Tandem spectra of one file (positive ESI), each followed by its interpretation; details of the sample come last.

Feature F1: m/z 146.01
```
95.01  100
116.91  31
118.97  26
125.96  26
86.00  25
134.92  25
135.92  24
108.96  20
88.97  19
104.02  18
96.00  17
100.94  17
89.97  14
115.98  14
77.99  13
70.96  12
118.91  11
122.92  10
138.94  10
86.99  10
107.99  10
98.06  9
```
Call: Likely inorganic or metal-containing ion. This scan alone may not settle the call. Confidence 0.70. RT = 3.0 min

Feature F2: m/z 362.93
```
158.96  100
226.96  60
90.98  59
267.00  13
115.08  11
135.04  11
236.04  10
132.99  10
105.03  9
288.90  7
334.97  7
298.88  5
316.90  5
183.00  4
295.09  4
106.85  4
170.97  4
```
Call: Likely inorganic or metal-containing ion. Confidence 0.80. RT = 7.0 min

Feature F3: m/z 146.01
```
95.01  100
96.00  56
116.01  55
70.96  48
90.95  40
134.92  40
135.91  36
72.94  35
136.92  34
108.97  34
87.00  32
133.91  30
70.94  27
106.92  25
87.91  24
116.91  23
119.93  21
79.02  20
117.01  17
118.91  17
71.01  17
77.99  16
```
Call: Likely inorganic or metal-containing ion. This scan alone may not settle the call. Confidence 0.76. RT = 2.6 min

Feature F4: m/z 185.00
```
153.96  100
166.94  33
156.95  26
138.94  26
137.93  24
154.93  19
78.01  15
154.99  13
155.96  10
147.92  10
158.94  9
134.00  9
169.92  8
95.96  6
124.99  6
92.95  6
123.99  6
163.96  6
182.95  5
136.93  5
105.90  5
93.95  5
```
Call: Likely inorganic or metal-containing ion. Confidence 0.80. RT = 4.4 min

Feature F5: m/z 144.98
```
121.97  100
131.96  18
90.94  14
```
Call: Best ion formula, uncertain: C5H2N2NaS+. This scan alone may not settle the call. RT = 7.0 min

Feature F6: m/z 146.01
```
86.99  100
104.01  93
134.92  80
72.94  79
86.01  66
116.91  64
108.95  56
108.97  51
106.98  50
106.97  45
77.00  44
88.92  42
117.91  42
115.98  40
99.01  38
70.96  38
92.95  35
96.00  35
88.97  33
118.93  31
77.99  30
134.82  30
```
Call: Likely inorganic or metal-containing ion. This scan alone may not settle the call. Confidence 0.72. RT = 2.8 min

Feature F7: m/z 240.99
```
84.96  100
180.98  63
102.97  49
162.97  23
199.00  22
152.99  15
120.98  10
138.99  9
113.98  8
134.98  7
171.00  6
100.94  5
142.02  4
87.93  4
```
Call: Likely inorganic or metal-containing ion. Confidence 0.80. RT = 2.4 min

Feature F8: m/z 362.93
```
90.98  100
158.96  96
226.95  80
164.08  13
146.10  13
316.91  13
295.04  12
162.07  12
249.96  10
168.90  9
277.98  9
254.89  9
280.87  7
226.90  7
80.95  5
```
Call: Likely inorganic or metal-containing ion. Confidence 0.80. RT = 7.0 min

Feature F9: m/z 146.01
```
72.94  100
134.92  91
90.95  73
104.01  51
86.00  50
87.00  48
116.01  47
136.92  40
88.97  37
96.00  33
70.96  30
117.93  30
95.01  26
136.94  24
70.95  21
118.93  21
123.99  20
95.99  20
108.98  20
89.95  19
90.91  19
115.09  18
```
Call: Likely inorganic or metal-containing ion. This scan alone may not settle the call. Confidence 0.74. RT = 2.8 min

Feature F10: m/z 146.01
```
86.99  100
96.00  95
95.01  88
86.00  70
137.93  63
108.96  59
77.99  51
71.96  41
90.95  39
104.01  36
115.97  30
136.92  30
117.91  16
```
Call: Likely inorganic or metal-containing ion. This scan alone may not settle the call. Confidence 0.69. RT = 3.9 min

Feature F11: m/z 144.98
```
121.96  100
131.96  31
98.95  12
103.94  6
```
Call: Likely iron adduct ion: FeC3H7NO2+. This scan alone may not settle the call. Confidence 0.88. RT = 6.3 min

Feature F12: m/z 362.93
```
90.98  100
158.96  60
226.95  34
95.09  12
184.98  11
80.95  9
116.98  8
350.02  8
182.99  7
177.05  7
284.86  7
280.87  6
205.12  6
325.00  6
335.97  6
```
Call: Likely inorganic or metal-containing ion. Confidence 0.80. RT = 6.9 min

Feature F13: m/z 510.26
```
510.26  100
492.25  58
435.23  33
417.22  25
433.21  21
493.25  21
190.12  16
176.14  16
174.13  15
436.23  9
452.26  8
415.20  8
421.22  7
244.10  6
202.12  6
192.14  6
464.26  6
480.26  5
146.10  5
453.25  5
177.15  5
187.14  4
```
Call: C28H36N3O6+; most likely C28H35N3O6 as [M+H]+. No structure assigned. Confidence 0.89. RT = 2.5 min

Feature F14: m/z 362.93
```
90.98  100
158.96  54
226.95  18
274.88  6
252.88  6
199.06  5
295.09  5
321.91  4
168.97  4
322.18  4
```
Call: Likely salt cluster ion: C2H9O10SNa6+. Confidence 0.97. RT = 7.0 min

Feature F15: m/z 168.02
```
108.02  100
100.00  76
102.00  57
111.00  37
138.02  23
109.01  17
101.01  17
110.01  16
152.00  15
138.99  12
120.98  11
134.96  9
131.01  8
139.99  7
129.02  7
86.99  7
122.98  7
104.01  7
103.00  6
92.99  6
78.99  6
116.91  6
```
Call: Likely magnesium adduct ion: MgC5H8N2OS+. Confidence 0.67. RT = 2.4 min

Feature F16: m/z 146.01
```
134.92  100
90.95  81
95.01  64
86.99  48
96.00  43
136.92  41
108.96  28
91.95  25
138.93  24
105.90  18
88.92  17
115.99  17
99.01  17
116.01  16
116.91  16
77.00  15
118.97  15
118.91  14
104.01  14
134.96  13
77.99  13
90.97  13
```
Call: Likely inorganic or metal-containing ion. This scan alone may not settle the call. Confidence 0.73. RT = 3.1 min

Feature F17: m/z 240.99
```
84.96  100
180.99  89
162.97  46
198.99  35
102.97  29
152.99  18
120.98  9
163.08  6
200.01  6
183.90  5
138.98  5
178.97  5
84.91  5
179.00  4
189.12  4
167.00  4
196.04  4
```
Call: Likely inorganic or metal-containing ion. Confidence 0.80. RT = 2.4 min

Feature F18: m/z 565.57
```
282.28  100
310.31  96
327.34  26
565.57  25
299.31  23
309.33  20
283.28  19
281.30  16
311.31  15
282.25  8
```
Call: [M+H]+ of C36H72N2O2; probably N-[2-(hexadecanoylamino)ethyl]octadecanamide, CCCCCCCCCCCCCCCCCC(=O)NCCNC(=O)CCCCCCCCCCCCCCC or a near isomer. Class: Fatty Acyls. Confidence 0.73. RT = 5.7 min.
Ranked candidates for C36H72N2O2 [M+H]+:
- N-[2-(hexadecanoylamino)ethyl]octadecanamide, CCCCCCCCCCCCCCCCCC(=O)NCCNC(=O)CCCCCCCCCCCCCCC, p=0.73
- other, p=0.27

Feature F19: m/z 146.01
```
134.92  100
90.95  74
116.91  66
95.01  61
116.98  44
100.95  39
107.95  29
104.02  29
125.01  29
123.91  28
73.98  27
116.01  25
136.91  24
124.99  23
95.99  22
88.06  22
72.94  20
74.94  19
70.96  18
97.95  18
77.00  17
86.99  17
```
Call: Likely inorganic or metal-containing ion. This scan alone may not settle the call. Confidence 0.76. RT = 2.5 min

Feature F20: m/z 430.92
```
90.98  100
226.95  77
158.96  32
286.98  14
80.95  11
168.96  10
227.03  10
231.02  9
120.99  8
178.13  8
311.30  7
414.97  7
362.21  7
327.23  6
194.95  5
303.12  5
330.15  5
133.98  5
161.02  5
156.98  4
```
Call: Likely salt cluster ion: C6H6O12Na7+. Confidence 0.84. RT = 7.0 min

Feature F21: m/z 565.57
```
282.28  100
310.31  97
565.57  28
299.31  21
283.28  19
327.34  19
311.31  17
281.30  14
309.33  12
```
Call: [M+H]+ of C36H72N2O2; a weak lead is N-[2-(hexadecanoylamino)ethyl]octadecanamide, CCCCCCCCCCCCCCCCCC(=O)NCCNC(=O)CCCCCCCCCCCCCCC or something close to it. This scan alone may not settle the call. Confidence 0.69. RT = 5.6 min.
Ranked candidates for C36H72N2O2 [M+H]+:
- N-[2-(hexadecanoylamino)ethyl]octadecanamide, CCCCCCCCCCCCCCCCCC(=O)NCCNC(=O)CCCCCCCCCCCCCCC, p=0.69
- other, p=0.31

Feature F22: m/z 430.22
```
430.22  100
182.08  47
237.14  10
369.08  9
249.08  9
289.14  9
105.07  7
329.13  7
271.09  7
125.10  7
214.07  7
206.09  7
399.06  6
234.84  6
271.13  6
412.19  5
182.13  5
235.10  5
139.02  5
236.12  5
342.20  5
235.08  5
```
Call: Composition C22H33NNaO6+; not identified further. This scan alone may not settle the call. Confidence 0.96. RT = 3.3 min

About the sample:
Acquired on: Maxis II HD Bruker q-TOF
Run type: standard
Dataset: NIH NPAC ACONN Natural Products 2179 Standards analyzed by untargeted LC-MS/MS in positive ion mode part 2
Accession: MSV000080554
